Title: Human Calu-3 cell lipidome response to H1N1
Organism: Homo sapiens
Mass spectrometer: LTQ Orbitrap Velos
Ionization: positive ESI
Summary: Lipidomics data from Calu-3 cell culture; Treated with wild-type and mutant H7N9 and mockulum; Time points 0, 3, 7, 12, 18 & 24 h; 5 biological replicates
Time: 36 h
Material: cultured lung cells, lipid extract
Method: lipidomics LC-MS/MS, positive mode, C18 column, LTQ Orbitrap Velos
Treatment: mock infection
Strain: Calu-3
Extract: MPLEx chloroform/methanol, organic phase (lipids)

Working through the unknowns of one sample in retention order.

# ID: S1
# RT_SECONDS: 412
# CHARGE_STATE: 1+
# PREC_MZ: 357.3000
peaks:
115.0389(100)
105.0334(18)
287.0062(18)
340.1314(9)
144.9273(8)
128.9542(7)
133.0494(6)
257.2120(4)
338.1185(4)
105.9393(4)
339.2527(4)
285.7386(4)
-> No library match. Candidate ion formulas, none certain: C21H41O4+ (score 0.61, explains 48%). If right, neutral C21H40O4, [M+H]+. If C21H41O4+: peaks explained: 257.2120 C15H29O3+, 133.0494 C5H9O4+, 115.0389 C5H7O3+, 105.0334 C7H5O+.

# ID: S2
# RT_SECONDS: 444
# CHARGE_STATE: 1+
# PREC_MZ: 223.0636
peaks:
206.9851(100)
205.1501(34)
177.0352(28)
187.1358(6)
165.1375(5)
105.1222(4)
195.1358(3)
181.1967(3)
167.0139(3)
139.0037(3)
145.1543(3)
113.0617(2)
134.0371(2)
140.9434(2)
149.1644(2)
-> Likely siloxane background ion. This scan alone may not settle the call. Confidence 0.93.

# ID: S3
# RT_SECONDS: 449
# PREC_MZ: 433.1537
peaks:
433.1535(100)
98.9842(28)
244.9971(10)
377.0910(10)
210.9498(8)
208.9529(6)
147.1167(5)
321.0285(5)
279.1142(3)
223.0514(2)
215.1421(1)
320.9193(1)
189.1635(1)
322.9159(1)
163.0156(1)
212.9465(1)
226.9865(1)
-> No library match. Formula: undetermined. Precursor loses C4H8 to 377.0910. Fragments with one fitting formula: 147.1167 C11H15+.

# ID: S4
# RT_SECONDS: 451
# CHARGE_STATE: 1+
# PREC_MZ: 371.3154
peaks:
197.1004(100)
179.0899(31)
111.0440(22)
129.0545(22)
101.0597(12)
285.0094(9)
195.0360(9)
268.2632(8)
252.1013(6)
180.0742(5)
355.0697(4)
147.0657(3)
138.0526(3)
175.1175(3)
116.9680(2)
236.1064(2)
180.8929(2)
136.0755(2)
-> Likely formula C22H42O4 ([M+H]+, ion C22H43O4+). Some main peaks are unassigned, so the spectrum may be mixed.

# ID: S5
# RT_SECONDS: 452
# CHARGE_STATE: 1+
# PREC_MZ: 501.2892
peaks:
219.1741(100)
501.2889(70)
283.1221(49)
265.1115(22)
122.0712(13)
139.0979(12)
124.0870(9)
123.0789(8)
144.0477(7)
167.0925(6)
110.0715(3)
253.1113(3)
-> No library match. Candidate ion formulas, none certain: C27H41N4O3S+ (score 0.24, explains 93%). Fragments with one fitting formula: 167.0925 C7H11N4O+, 139.0979 C6H11N4+, 124.0870 C6H10N3+, 122.0712 C6H8N3+.

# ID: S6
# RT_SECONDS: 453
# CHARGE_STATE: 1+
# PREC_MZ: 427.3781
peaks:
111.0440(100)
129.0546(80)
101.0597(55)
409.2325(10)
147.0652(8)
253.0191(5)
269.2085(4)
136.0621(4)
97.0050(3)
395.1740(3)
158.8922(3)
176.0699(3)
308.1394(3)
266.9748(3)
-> Likely formula C26H50O4 ([M+H]+, ion C26H51O4+). Class: Fatty Acyls. Confidence 0.99.
Fragment ions: m/z 101.0597 C5H9O2+; m/z 111.0440 C6H7O2+; m/z 129.0546 C6H9O3+; m/z 147.0652 C6H11O4+
Ranked candidates for C26H50O4 [M+H]+: bis(8-methylnonyl) hexanedioate, CC(C)CCCCCCCOC(=O)CCCCC(=O)OCCCCCCCC(C)C (0.21); didecyl hexanedioate, CCCCCCCCCCOC(=O)CCCCC(=O)OCCCCCCCCCC (0.08); bis(5-methyl-2-propan-2-ylhexyl) hexanedioate, CC(C)CCC(COC(=O)CCCCC(=O)OCC(CCC(C)C)C(C)C)C(C)C (0.03); something else (0.68)

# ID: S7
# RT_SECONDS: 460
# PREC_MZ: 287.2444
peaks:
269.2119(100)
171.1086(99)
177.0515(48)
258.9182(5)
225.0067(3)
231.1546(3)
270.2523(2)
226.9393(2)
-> Composition C14H31N4O2+; not identified further. This scan alone may not settle the call. Some main peaks are unassigned, so the spectrum may be mixed.

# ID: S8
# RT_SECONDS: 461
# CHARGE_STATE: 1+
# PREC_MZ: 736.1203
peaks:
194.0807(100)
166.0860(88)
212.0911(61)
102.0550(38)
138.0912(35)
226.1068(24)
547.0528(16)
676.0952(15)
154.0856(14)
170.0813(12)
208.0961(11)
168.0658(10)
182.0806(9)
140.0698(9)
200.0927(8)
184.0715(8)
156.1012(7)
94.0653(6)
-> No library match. Formula: undetermined. Fragments with one fitting formula: 170.0813 C8H12NO3+, 168.0658 C8H10NO3+, 138.0912 C8H12NO+, 102.0550 C4H8NO2+, 94.0653 C6H8N+.

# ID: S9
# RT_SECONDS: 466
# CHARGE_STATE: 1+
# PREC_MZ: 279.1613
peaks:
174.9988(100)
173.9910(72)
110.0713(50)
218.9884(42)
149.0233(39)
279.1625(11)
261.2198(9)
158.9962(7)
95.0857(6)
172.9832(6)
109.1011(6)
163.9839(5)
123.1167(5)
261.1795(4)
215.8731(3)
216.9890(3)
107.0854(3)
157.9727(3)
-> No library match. Formula: undetermined. Fragments with one fitting formula: 109.1011 C8H13+, 95.0857 C7H11+.

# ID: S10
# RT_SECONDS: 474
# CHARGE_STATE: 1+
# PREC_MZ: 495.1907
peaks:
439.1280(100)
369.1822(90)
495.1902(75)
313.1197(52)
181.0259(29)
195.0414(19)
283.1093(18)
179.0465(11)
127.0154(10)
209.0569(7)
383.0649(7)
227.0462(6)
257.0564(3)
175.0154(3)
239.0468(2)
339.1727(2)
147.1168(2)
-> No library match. Candidate ion formulas, none certain: C21H37O9P2+ (score 0.70, explains 98%). If right, neutral C21H36O9P2, [M+H]+. If C21H37O9P2+: fragment formulas: 439.1280 C17H29O9P2+, 383.0649 C13H21O9P2+, 369.1822 C19H30O5P+, 313.1197 C15H22O5P+, 283.1093 C14H20O4P+, 227.0462 C10H12O4P+, 209.0569 C7H14O5P+, 195.0414 C6H12O5P+, 181.0259 C5H10O5P+, 179.0465 C6H12O4P+, 127.0154 C2H8O4P+. Precursor loses C4H8 to 439.1280.

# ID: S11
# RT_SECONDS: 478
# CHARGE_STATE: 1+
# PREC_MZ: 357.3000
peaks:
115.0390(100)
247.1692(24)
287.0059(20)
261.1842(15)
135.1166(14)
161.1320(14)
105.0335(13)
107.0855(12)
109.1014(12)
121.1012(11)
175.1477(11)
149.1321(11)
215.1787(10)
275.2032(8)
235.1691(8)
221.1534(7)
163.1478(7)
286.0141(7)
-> Tentative composition C21H41O4+. Confidence 0.89.
Fragment ions: m/z 105.0335 C7H5O+; m/z 107.0855 C8H11+; m/z 109.1014 C8H13+; m/z 115.0390 C5H7O3+; m/z 121.1012 C9H13+; m/z 135.1166 C10H15+; m/z 149.1321 C11H17+; m/z 161.1320 C12H17+; m/z 163.1478 C12H19+; m/z 175.1477 C13H19+

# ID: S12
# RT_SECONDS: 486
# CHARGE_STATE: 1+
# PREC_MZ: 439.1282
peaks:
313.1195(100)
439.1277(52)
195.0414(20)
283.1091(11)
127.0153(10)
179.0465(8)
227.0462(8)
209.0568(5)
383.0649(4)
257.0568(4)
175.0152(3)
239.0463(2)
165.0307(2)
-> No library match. Candidate ion formulas, none certain: C22H25NaO6P+ (score 0.31, explains 100%).

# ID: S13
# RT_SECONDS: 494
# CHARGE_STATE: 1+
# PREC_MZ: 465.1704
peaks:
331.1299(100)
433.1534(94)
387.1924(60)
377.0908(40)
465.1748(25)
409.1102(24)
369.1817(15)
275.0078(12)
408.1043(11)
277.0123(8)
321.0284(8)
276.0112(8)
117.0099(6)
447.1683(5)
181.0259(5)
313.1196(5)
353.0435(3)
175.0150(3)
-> Probably not a sample metabolite as such: calcium adduct ion, CaC15H34N2O10Na+. Confidence 0.52.

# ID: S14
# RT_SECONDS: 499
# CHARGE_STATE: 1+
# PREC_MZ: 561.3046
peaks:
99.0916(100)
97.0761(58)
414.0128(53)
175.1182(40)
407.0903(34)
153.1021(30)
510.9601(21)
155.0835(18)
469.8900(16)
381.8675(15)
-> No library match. Formula: undetermined. Fragments with one fitting formula: 153.1021 C8H13N2O+, 99.0916 C5H11N2+, 97.0761 C5H9N2+.

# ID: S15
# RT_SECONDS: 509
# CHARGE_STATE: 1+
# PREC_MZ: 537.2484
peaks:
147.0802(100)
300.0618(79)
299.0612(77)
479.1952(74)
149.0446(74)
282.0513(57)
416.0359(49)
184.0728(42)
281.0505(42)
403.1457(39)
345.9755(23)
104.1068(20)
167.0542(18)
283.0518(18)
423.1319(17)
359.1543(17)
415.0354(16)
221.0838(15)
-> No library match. Formula: undetermined. Fragments with one fitting formula: 149.0446 C5H9O5+, 104.1068 C5H14NO+.

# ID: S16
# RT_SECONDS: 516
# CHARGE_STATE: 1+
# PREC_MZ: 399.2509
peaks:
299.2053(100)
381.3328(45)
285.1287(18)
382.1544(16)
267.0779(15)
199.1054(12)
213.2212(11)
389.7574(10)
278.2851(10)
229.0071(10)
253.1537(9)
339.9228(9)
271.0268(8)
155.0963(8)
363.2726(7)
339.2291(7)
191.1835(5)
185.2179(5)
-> Composition C18H40O7P+; not identified further. This scan alone may not settle the call.

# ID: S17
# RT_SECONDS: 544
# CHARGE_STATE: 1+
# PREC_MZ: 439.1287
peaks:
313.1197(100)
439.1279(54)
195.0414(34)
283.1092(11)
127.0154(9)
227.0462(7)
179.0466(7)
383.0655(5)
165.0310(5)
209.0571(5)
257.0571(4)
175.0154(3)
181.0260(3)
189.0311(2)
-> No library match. Candidate ion formulas, none certain: C17H29O9P2+ (score 0.58, explains 100%). If right, neutral C17H28O9P2, [M+H]+. If C17H29O9P2+: main product ions: 383.0655 C13H21O9P2+, 313.1197 C15H22O5P+, 283.1092 C14H20O4P+, 257.0571 C11H14O5P+, 227.0462 C10H12O4P+, 209.0571 C7H14O5P+, 195.0414 C6H12O5P+, 179.0466 C6H12O4P+, 165.0310 C5H10O4P+, 127.0154 C2H8O4P+.

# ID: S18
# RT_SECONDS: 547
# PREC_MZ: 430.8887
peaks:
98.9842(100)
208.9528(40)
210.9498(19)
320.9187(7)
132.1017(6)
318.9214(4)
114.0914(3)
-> Likely inorganic or metal-containing ion. Confidence 0.80.

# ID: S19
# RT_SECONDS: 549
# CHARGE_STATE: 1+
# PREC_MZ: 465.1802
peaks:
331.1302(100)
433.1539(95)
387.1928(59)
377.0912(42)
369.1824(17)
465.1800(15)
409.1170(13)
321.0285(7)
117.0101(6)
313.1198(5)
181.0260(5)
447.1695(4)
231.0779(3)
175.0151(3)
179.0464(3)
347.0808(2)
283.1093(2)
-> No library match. Candidate ion formulas, none certain: C20H35O8P2+ (score 0.68, explains 100%). If right, neutral C20H34O8P2, [M+H]+. If C20H35O8P2+: peaks explained: 447.1695 C20H33O7P2+, 433.1539 C19H31O7P2+, 409.1170 C16H27O8P2+, 377.0912 C15H23O7P2+, 369.1824 C19H30O5P+, 321.0285 C11H15O7P2+, 313.1198 C15H22O5P+, 181.0260 C5H10O5P+. Precursor loses CH4O to 433.1539, C4H8 to 409.1170.

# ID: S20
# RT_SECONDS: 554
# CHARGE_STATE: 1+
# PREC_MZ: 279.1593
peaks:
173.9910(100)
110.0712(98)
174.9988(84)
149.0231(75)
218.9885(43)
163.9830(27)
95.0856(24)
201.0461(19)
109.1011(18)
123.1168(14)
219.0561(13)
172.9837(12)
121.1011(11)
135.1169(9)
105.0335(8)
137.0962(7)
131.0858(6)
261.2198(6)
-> Tentative composition C16H23O4+.

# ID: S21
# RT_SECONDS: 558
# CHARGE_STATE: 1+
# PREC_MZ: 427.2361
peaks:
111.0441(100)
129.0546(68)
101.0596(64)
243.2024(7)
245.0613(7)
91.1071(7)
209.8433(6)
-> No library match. Formula: undetermined. Fragments with one fitting formula: 129.0546 C6H9O3+, 111.0441 C6H7O2+, 101.0596 C5H9O2+.

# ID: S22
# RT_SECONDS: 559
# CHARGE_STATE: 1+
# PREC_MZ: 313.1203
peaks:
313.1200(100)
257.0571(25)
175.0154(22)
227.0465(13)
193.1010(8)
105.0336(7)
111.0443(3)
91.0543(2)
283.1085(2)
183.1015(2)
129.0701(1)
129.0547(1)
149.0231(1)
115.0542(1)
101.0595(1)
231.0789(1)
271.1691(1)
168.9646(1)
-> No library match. Candidate ion formulas, none certain: C15H22O5P+ (score 0.45, explains 85%). Precursor loses C4H8 to 257.0571. Fragments with one fitting formula: 129.0701 C10H9+, 129.0547 C6H9O3+, 111.0443 C6H7O2+, 91.0543 C7H7+.

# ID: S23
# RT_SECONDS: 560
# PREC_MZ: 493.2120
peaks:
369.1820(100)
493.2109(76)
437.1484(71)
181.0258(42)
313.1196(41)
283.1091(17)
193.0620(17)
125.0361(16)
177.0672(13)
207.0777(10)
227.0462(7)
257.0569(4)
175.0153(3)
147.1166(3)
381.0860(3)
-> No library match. Candidate ion formulas, none certain: C22H39O8P2+ (score 0.32, explains 100%). Precursor loses C4H8 to 437.1484.

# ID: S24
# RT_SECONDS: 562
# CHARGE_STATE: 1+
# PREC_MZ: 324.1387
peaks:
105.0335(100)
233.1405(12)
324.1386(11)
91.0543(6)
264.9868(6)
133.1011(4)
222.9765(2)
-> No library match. Candidate ion formulas, none certain: C23H18NO+ (score 0.60, explains 60%). If C23H18NO+: peaks explained: 105.0335 C7H5O+, 91.0543 C7H7+.

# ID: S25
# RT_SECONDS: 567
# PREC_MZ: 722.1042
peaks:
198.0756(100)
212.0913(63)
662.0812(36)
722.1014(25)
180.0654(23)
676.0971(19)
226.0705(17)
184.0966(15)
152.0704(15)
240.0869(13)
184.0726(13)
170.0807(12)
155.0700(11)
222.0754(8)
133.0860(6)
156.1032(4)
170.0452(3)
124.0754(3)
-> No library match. Candidate ion formulas, none certain: C26H28NO23+ (score 0.66, explains 95%). If right, neutral C26H27NO23, [M+H]+. If C26H28NO23+: fragment formulas: 676.0971 C25H26NO21+, 662.0812 C24H24NO21+, 240.0869 C11H14NO5+, 226.0705 C10H12NO5+, 222.0754 C11H12NO4+, 212.0913 C10H14NO4+, 198.0756 C9H12NO4+, 184.0966 C9H14NO3+, 180.0654 C9H10NO3+, 170.0807 C8H12NO3+, 155.0700 C8H11O3+, 152.0704 C8H10NO2+, 133.0860 C6H13O3+. Precursor loses CH2O2 to 676.0971, C2H4O2 to 662.0812.
